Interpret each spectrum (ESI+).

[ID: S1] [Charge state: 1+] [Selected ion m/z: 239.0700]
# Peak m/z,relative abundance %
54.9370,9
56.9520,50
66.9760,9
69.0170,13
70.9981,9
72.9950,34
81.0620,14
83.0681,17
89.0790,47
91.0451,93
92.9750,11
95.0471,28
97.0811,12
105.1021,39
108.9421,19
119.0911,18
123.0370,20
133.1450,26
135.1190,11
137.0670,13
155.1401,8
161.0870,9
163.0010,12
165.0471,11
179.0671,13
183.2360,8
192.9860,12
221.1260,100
Formula: undetermined. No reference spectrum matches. It comes off at 39.4 min.

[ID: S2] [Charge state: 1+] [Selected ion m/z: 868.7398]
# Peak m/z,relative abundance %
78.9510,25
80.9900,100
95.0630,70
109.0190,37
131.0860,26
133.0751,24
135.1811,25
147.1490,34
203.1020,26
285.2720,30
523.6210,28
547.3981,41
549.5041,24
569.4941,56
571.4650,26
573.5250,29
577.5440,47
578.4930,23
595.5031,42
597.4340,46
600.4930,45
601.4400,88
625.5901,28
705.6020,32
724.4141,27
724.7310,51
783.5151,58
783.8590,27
Ion formula probably C55H98NO6+. Much of the strong signal is not assigned to this ion. It comes off at 39.4 min.

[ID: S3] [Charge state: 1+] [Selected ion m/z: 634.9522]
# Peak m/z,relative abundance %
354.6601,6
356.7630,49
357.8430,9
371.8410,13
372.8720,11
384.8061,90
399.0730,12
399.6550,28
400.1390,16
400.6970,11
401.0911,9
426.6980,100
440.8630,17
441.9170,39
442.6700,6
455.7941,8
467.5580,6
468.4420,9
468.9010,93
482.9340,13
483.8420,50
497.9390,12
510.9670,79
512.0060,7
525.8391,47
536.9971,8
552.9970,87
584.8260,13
Reads as inorganic or metal-containing ion. It comes off at 39.4 min.

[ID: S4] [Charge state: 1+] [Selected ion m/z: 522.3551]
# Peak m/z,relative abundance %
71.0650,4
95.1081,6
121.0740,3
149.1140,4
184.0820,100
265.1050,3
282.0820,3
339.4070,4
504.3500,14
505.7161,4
Ion formula probably C26H53NO7P+. A better scan would help confirm this. It comes off at 39.4 min.

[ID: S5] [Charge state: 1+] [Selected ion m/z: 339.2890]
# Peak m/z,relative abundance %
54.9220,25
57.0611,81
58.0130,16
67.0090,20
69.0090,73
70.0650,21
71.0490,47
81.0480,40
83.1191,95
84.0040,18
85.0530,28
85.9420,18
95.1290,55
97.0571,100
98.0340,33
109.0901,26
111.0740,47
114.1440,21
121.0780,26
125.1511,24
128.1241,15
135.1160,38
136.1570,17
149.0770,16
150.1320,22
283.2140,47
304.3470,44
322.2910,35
Formula: undetermined. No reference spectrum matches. It comes off at 39.4 min.

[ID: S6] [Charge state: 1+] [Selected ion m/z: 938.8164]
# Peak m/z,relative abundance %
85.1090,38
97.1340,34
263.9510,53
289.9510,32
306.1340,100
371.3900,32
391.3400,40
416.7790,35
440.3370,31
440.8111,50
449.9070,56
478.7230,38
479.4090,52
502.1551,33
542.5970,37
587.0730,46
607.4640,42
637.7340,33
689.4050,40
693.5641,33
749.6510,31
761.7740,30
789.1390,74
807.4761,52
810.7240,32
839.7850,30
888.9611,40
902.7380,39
Composition C60H108NO6+; not identified further. It comes off at 39.4 min.

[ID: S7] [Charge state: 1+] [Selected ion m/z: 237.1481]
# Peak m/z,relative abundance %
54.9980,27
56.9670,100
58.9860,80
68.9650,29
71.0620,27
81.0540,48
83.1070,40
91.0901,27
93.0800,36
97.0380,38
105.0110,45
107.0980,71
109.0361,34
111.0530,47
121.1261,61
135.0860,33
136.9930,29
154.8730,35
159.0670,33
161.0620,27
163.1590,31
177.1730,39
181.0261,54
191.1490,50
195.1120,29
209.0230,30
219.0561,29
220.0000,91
Ion formula probably C14H21O3+. A better scan would help confirm this. Much of the strong signal is not assigned to this ion. It comes off at 39.4 min.

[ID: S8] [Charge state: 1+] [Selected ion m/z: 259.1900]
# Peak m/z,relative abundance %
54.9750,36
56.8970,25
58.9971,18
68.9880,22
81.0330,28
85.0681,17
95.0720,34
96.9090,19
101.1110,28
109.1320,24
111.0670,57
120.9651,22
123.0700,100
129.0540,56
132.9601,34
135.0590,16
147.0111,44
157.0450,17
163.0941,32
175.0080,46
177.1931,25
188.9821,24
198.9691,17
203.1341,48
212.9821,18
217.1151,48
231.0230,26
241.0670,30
Formula: undetermined. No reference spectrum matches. It comes off at 39.5 min.

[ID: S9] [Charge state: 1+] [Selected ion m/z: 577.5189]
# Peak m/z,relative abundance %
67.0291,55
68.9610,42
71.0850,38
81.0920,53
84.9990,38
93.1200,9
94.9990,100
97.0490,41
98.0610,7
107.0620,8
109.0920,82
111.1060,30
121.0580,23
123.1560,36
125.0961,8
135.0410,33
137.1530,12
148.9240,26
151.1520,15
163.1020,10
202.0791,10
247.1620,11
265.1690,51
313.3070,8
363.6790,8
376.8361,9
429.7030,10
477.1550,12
Formula: undetermined. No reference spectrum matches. It comes off at 39.5 min.

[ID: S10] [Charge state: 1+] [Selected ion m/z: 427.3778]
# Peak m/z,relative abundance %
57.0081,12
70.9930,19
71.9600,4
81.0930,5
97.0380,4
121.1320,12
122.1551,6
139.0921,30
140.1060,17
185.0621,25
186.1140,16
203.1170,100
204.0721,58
Ion formula probably C26H51O4+. A better scan would help confirm this. Much of the strong signal is not assigned to this ion. It comes off at 39.5 min.

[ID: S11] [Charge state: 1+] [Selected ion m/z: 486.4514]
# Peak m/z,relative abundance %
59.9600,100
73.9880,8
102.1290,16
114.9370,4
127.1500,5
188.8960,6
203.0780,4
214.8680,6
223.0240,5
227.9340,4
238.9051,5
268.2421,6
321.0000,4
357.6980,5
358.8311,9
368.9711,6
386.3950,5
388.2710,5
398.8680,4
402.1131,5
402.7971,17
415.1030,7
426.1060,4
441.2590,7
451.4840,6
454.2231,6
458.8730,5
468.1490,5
Ion formula probably C29H60NO4+. Much of the strong signal is not assigned to this ion. It comes off at 39.5 min.

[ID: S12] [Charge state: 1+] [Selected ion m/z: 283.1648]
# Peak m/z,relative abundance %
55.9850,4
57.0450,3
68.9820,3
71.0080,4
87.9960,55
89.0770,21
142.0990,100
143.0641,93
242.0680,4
Ion formula probably C14H23N2O4+. A better scan would help confirm this. Much of the strong signal is not assigned to this ion. It comes off at 39.5 min.

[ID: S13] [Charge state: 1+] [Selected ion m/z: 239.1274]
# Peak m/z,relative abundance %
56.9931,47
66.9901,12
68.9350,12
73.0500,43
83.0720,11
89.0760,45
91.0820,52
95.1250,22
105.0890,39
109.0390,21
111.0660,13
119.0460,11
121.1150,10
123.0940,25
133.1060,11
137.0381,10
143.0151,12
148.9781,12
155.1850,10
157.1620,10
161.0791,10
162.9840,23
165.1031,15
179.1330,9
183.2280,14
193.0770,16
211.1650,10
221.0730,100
Formula: undetermined. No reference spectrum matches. It comes off at 39.5 min.

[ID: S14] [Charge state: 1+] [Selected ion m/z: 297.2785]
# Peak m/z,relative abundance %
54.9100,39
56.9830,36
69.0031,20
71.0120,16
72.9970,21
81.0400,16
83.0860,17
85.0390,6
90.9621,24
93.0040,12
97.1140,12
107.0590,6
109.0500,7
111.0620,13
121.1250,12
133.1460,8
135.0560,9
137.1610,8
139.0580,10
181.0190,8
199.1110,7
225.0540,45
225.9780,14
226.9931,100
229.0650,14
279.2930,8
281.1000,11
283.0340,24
Formula: undetermined. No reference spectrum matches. It comes off at 39.5 min.

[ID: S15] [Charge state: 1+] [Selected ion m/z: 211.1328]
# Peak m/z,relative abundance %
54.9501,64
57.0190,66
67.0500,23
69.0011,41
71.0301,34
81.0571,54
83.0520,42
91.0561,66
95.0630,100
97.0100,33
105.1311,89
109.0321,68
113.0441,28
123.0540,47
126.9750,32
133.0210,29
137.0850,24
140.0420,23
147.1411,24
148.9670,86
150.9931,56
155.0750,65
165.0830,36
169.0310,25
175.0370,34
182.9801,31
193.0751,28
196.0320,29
Ion formula probably C12H19O3+. Much of the strong signal is not assigned to this ion. It comes off at 39.5 min.

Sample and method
Organism: Homo sapiens
MS platform: Orbitrap Eclipse
Run details: material: plasma (NIST SRM 1950 reference material); method: MS/MS in quadrupole linear ion trap
Title: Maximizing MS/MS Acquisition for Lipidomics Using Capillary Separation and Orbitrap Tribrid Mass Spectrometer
